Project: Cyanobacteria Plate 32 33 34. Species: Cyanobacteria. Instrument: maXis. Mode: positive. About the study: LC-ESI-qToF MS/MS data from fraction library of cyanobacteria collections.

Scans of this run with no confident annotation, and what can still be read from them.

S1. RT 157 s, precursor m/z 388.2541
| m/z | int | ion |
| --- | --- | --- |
| 133.0865 | 27 | C6H13O3+ |
| 135.0894 | 4 |  |
| 137.0976 | 4 |  |
| 169.1260 | 4 |  |
| 177.1118 | 20 | C8H17O4+ |
| 221.1396 | 8 |  |
| 223.1267 | 3 |  |
| 239.1452 | 6 |  |
| 267.1140 | 5 |  |
| 285.0634 | 5 |  |
| 327.1989 | 4 | C14H31O8+ |
| 371.2278 | 100 | C16H35O9+ |
| 372.2297 | 10 |  |
| 386.1703 | 3 |  |
| 386.2200 | 3 |  |
| 388.2530 | 11 | precursor |
Interpretation: Likely Octaethylene glycol, OCCOCCOCCOCCOCCOCCOCCOCCO (C16H34O9, [M+NH4]+). Class: Organooxygen compounds.
Candidates for C16H34O9 [M+NH4]+, with the chance of each: Octaethylene glycol, OCCOCCOCCOCCOCCOCCOCCOCCO (0.86); not listed (0.14)

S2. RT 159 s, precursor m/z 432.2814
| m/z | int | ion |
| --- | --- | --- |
| 133.0862 | 22 | C6H13O3+ |
| 177.1133 | 33 |  |
| 221.1387 | 7 | C10H21O5+ |
| 239.1421 | 4 |  |
| 265.1675 | 9 |  |
| 309.1895 | 6 |  |
| 327.2031 | 5 |  |
| 353.1586 | 5 |  |
| 353.2163 | 6 | C16H33O8+ |
| 357.1502 | 4 |  |
| 371.2261 | 8 | C16H35O9+ |
| 372.2326 | 3 |  |
| 415.2544 | 100 | C18H39O10+ |
| 416.2599 | 26 |  |
| 417.2562 | 5 |  |
| 432.2807 | 28 | precursor |
Interpretation: Ion formula probably C18H42NO10+. Another ion of the same compound would help confirm this.

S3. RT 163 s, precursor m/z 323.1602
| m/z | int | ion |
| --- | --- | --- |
| 105.0696 | 41 | C8H9+ |
| 106.0743 | 7 |  |
| 117.0538 | 17 | C5H9O3+ |
| 123.0788 | 7 |  |
| 129.0699 | 6 | C10H9+ |
| 133.0986 | 6 |  |
| 145.1026 | 7 |  |
| 159.0888 | 8 |  |
| 161.1077 | 6 | C10H13N2+ |
| 163.0362 | 6 |  |
| 185.0603 | 8 |  |
| 189.0998 | 8 |  |
| 195.1021 | 6 | C11H15O3+ |
| 202.0958 | 6 |  |
| 207.1127 | 85 | C11H15N2O2+ |
| 208.1156 | 8 |  |
| 213.0860 | 7 | C9H13N2O4+ |
| 231.0618 | 6 |  |
| 241.0483 | 6 |  |
| 249.1079 | 7 |  |
| 321.1515 | 7 |  |
| 323.1604 | 100 | precursor |
Interpretation: Ion formula probably C16H23N2O5+.
Candidates for C16H22N2O5 [M+H]+, with the chance of each: CCCCCC#Cc1cn(C2CC(O)C(CO)O2)c(=O)[nH]c1=O (0.14); CCCCCc1cc2cn(C3CC(O)C(CO)O3)c(=O)nc2o1 (0.06); CCCCC#CCc1cn(C2CC(O)C(CO)O2)c(=O)[nH]c1=O (0.05); CCCCCC#Cc1cn(C2OC(CO)CC2O)c(=O)[nH]c1=O (0.04); not listed (0.71)

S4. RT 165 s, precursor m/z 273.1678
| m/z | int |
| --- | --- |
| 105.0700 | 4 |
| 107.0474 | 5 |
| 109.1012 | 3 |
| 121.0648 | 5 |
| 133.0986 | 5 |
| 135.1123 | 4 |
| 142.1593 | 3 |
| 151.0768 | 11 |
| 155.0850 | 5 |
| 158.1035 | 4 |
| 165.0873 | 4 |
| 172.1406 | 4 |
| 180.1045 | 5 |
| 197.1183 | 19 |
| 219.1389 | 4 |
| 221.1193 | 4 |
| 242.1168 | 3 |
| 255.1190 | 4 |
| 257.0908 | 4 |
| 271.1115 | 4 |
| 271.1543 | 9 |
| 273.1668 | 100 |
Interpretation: Fragments with one fitting formula: 155.0850 C12H11+, 142.1593 C9H20N+, 135.1123 C5H15N2O2+, 109.1012 C8H13+, 105.0700 C8H9+. No formula scored well. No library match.

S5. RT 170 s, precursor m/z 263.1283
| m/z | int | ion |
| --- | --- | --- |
| 105.0704 | 16 | C8H9+ |
| 107.0485 | 9 | C7H7O+ |
| 119.0847 | 12 | C9H11+ |
| 127.0380 | 12 | C6H7O3+ |
| 129.0707 | 13 | C10H9+ |
| 133.0641 | 39 | C9H9O+ |
| 137.0591 | 15 | C8H9O2+ |
| 142.0795 | 11 |  |
| 143.0881 | 9 |  |
| 147.0797 | 19 | C10H11O+ |
| 149.0595 | 23 | C9H9O2+ |
| 157.1006 | 9 | C12H13+ |
| 161.0964 | 10 | C11H13O+ |
| 163.0737 | 15 |  |
| 167.0847 | 9 | C13H11+ |
| 185.1149 | 100 |  |
| 186.1169 | 12 |  |
| 213.0916 | 11 | C14H13O2+ |
| 217.1227 | 19 | C14H17O2+ |
| 244.1509 | 11 |  |
| 245.1183 | 20 | C15H17O3+ |
| 263.1259 | 20 | precursor |
Interpretation: Likely formula C15H18O4 ([M+H]+, ion C15H19O4+).

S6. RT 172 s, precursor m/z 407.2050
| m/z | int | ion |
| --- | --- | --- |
| 109.0658 | 8 | C7H9O+ |
| 121.1000 | 7 | C9H13+ |
| 123.0808 | 7 | C8H11O+ |
| 135.0785 | 7 | C7H12NaO+ |
| 137.0581 | 7 | C6H10NaO2+ |
| 137.0965 | 14 | C9H13O+ |
| 145.0981 | 7 |  |
| 155.0766 | 8 |  |
| 179.1045 | 8 | C9H16NaO2+ |
| 185.1151 | 19 | C8H18NaO3+ |
| 187.1046 | 7 |  |
| 196.1355 | 8 |  |
| 215.1381 | 7 |  |
| 227.0577 | 7 |  |
| 231.1206 | 7 | C9H20NaO5+ |
| 242.0743 | 7 |  |
| 277.0723 | 8 |  |
| 277.1075 | 8 |  |
| 389.1617 | 8 |  |
| 405.1309 | 8 |  |
| 405.1947 | 11 |  |
| 407.2054 | 100 | precursor |
Interpretation: Ion formula probably C20H32NaO7+.

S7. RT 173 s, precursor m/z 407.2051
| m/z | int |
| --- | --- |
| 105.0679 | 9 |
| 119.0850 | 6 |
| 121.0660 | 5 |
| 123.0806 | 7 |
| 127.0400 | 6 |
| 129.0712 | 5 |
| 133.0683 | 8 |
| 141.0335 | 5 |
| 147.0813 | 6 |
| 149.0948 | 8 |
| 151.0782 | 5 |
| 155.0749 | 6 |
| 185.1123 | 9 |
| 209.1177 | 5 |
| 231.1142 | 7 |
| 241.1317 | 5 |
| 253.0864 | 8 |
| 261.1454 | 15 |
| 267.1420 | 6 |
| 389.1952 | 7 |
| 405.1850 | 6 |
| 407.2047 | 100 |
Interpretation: Ion formula probably C20H32NaO7+. Another ion of the same compound would help confirm this.

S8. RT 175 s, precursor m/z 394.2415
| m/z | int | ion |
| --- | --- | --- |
| 97.0107 | 9 | C5H5S+ |
| 119.0849 | 11 | C9H11+ |
| 140.0514 | 7 |  |
| 143.0868 | 8 |  |
| 145.1000 | 8 | C11H13+ |
| 147.0442 | 9 | C9H7O2+ |
| 152.0521 | 8 | C8H10NS+ |
| 173.0844 | 7 |  |
| 174.0832 | 11 |  |
| 192.0863 | 7 |  |
| 209.1178 | 22 | C12H17O3+ |
| 213.0881 | 8 |  |
| 245.1376 | 8 |  |
| 263.1472 | 7 | C16H23OS+ |
| 358.2226 | 20 |  |
| 359.2274 | 10 |  |
| 374.1903 | 7 |  |
| 376.2298 | 100 | C22H34NO2S+ |
| 377.2322 | 13 |  |
| 378.2285 | 10 |  |
| 392.2290 | 16 |  |
| 394.2399 | 43 | precursor |
Interpretation: Ion formula probably C22H36NO3S+.

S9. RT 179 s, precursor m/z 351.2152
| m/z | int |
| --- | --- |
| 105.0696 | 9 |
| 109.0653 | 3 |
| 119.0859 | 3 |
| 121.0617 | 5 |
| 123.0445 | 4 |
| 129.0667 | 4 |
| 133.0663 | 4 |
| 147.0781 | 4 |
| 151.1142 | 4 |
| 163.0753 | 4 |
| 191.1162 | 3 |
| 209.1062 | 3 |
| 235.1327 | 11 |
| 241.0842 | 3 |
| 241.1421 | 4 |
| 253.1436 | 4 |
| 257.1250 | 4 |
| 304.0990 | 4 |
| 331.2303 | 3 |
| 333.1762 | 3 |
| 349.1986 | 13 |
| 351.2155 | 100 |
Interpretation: Ion formula probably C20H31O5+.

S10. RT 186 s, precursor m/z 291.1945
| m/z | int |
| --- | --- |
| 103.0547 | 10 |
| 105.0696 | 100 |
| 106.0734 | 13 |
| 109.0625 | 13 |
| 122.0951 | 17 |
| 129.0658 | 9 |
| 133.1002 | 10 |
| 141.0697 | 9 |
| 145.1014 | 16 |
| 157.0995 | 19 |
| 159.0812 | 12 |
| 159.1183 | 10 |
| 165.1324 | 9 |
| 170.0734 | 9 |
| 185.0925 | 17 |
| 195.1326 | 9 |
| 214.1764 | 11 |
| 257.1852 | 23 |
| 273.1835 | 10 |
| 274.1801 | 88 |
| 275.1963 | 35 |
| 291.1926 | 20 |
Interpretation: The ion is C18H27O3+. This scan alone may not settle the call. Some main peaks are unassigned, so the spectrum may be mixed.

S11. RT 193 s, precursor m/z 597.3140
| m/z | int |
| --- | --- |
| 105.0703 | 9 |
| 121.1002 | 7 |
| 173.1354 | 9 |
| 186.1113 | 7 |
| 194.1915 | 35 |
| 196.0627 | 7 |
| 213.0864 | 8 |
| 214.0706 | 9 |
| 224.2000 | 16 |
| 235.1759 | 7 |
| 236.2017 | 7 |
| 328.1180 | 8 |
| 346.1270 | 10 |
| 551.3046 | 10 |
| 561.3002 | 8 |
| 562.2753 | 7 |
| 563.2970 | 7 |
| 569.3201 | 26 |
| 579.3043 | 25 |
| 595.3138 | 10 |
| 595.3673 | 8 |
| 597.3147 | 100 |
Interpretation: Mass differences fit H2O to 579.3043, CO to 569.3201, H2O + NH3 to 562.2753. Fragments with one fitting formula: 105.0703 C8H9+. Candidate ion formulas, none certain: C28H45N4O10+, score 0.28. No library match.

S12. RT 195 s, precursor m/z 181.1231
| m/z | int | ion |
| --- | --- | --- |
| 91.0534 | 4 | C7H7+ |
| 93.0713 | 2 |  |
| 95.0837 | 2 |  |
| 105.0703 | 8 | C8H9+ |
| 107.0860 | 15 | C8H11+ |
| 111.0794 | 3 | C7H11O+ |
| 112.0746 | 3 |  |
| 119.0861 | 4 | C9H11+ |
| 121.0649 | 4 | C8H9O+ |
| 121.1010 | 5 | C9H13+ |
| 123.0824 | 2 |  |
| 135.0802 | 3 | C9H11O+ |
| 135.1176 | 20 | C10H15+ |
| 136.1178 | 2 |  |
| 137.0951 | 3 | C9H13O+ |
| 137.1332 | 3 | C10H17+ |
| 139.0766 | 4 |  |
| 145.1008 | 9 | C11H13+ |
| 153.1275 | 3 | C10H17O+ |
| 163.1126 | 19 | C11H15O+ |
| 164.1177 | 2 |  |
| 181.1226 | 100 | precursor |
Interpretation: Likely Dihydroactinidiolide, CC1(C)CCCC2(C)OC(=O)C=C12 (C11H16O2, [M+H]+).
Candidates for C11H16O2 [M+H]+, with the chance of each: Dihydroactinidiolide, CC1(C)CCCC2(C)OC(=O)C=C12 (0.74); 3,6,6-trimethyl-4,5,7,7a-tetrahydro-1-benzofuran-2-one, CC1=C2CCC(C)(C)CC2OC1=O (0.06); 3,4-dimethyl-1-oxaspiro[4.5]dec-3-en-2-one, CC1=C(C)C2(CCCCC2)OC1=O (0.05); not listed (0.15)

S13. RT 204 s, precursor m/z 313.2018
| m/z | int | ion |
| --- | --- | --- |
| 109.0639 | 10 | C7H9O+ |
| 111.0443 | 4 | C6H7O2+ |
| 119.0868 | 4 |  |
| 131.0889 | 5 |  |
| 133.1046 | 6 |  |
| 137.0596 | 57 | C8H9O2+ |
| 138.0629 | 11 |  |
| 147.1157 | 5 | C11H15+ |
| 149.0933 | 3 |  |
| 161.0969 | 7 | C11H13O+ |
| 162.0976 | 3 |  |
| 181.1163 | 4 |  |
| 221.1872 | 3 |  |
| 231.1736 | 7 | C16H23O+ |
| 249.1858 | 20 | C16H25O2+ |
| 250.1996 | 4 |  |
| 277.1810 | 100 | C17H25O3+ |
| 278.1830 | 18 |  |
| 279.1019 | 3 |  |
| 293.2110 | 5 |  |
| 295.1916 | 8 | C17H27O4+ |
| 296.2570 | 5 |  |
Interpretation: Likely formula C17H28O5 ([M+H]+, ion C17H29O5+).
Candidates for C17H28O5 [M+H]+, with the chance of each: 11-(2-hydroxy-3,4-dimethyl-5-oxofuran-2-yl)undecanoic acid, CC1=C(C)C(O)(CCCCCCCCCCC(=O)O)OC1=O (0.45); not listed (0.55)

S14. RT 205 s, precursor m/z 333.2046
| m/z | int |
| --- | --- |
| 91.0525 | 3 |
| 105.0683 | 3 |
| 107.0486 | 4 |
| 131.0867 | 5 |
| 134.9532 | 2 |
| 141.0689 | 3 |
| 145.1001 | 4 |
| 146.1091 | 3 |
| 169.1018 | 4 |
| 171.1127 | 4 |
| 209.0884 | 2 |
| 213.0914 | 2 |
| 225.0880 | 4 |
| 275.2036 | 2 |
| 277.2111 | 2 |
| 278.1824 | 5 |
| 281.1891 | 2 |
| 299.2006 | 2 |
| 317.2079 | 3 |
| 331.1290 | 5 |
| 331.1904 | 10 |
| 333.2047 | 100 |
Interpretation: Ion formula probably C20H29O4+. This scan alone may not settle the call.

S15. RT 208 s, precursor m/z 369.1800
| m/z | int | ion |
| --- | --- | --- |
| 105.0704 | 4 |  |
| 119.0877 | 4 |  |
| 138.0605 | 4 |  |
| 156.1364 | 4 |  |
| 177.1290 | 5 |  |
| 273.1392 | 3 |  |
| 275.1984 | 6 | C16H28NaO2+ |
| 293.2040 | 3 |  |
| 307.2275 | 12 |  |
| 315.1917 | 9 |  |
| 319.1289 | 4 |  |
| 331.1890 | 6 |  |
| 332.1947 | 4 |  |
| 333.2037 | 100 | C18H30NaO4+ |
| 334.2071 | 10 |  |
| 335.2121 | 8 |  |
| 337.1194 | 3 |  |
| 349.2021 | 3 |  |
| 353.2295 | 7 |  |
| 367.2093 | 5 |  |
| 367.2470 | 7 |  |
| 369.1786 | 8 | precursor |
Interpretation: Ion formula probably C18H31ClNaO4+.
Candidates for C18H31ClO4 [M+Na]+, with the chance of each: 4-chloro-2,7-bis(3-methylbutyl)oct-4-enedioic acid, CC(C)CCC(CC=C(Cl)CC(CCC(C)C)C(=O)O)C(=O)O (0.20); diethyl 2-chloro-2,7-dipropyloct-4-enedioate, CCCC(CC=CCC(Cl)(CCC)C(=O)OCC)C(=O)OCC (0.06); not listed (0.74)

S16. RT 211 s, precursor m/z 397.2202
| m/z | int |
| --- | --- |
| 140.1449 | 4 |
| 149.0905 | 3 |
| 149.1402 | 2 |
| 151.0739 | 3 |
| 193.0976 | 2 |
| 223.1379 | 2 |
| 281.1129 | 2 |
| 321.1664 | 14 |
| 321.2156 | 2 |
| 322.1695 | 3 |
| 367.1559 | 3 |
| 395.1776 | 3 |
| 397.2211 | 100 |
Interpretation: The ion is C19H34NaO7+. Another ion of the same compound would help confirm this.

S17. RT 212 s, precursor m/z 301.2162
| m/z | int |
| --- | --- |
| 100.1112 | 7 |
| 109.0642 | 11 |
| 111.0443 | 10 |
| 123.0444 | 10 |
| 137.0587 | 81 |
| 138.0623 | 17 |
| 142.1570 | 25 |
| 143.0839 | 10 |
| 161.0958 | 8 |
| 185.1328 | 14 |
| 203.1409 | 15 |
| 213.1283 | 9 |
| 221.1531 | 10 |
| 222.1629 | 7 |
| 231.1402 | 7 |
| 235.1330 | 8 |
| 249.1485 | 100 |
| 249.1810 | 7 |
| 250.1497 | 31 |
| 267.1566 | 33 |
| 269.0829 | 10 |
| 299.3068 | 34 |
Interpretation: Ion formula probably C20H29O2+. Another ion of the same compound would help confirm this. Some main peaks are unassigned, so the spectrum may be mixed.

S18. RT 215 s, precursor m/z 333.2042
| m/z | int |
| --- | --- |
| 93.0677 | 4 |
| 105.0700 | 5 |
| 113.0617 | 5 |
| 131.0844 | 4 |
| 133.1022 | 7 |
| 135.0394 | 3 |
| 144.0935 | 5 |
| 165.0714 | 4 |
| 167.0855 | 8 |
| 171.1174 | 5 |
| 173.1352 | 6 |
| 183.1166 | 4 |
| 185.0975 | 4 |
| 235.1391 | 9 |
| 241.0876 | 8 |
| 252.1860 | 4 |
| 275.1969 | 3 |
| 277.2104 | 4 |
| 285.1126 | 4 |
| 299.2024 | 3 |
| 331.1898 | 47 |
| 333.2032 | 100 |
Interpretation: Ion formula probably C18H30NaO4+. This scan alone may not settle the call.

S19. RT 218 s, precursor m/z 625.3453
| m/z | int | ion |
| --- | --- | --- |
| 196.0597 | 10 | C9H10NO4+ |
| 214.0706 | 7 | C9H12NO5+ |
| 222.2224 | 91 | C15H28N+ |
| 223.2253 | 8 |  |
| 231.0964 | 9 | C9H15N2O5+ |
| 234.2207 | 11 | C16H28N+ |
| 245.1880 | 10 | C15H23N3+• |
| 252.2309 | 20 |  |
| 262.2173 | 7 | C17H28NO+ |
| 264.2316 | 12 | C17H30NO+ |
| 289.1031 | 6 | C11H17N2O7+ |
| 316.1122 | 5 |  |
| 409.2694 | 8 | C22H37N2O5+ |
| 431.1391 | 8 | C16H23N4O10+ |
| 579.3395 | 6 | C29H47N4O8+ |
| 589.3231 | 5 | C30H45N4O8+ |
| 590.3112 | 6 |  |
| 597.3470 | 22 | C29H49N4O9+ |
| 598.3558 | 8 |  |
| 607.3339 | 15 | C30H47N4O9+ |
| 608.3302 | 8 |  |
| 625.3433 | 100 | precursor |
Interpretation: Ion formula probably C30H49N4O10+.

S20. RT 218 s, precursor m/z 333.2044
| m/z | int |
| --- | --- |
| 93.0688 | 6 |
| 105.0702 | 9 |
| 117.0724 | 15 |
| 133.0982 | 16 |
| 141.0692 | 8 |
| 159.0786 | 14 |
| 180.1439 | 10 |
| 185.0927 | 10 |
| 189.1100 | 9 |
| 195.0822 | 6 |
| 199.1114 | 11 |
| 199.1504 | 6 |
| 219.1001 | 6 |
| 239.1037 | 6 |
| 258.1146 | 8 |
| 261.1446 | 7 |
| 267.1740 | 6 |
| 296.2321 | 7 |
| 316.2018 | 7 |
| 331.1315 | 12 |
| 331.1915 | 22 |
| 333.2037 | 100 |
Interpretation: Ion formula probably C18H30NaO4+. This scan alone may not settle the call.

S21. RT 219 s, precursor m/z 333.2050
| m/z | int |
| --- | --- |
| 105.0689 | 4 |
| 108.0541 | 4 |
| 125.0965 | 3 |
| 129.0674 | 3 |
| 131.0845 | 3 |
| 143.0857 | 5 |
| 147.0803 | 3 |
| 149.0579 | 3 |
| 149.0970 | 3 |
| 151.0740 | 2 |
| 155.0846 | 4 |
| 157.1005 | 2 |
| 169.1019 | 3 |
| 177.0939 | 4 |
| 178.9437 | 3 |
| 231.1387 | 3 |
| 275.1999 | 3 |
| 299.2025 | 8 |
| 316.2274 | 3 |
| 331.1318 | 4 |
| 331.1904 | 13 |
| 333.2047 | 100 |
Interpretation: Ion formula probably C20H29O4+.

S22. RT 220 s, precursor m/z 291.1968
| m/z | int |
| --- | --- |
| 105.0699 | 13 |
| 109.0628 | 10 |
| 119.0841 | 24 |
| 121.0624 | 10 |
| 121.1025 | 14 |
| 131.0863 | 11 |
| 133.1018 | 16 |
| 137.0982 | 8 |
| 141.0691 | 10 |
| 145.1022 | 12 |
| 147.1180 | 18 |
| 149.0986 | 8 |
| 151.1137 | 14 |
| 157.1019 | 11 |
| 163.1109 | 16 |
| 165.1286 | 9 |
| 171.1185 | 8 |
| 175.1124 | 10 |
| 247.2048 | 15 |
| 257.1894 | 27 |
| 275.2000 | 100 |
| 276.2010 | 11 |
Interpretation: The ion is C18H27O3+.
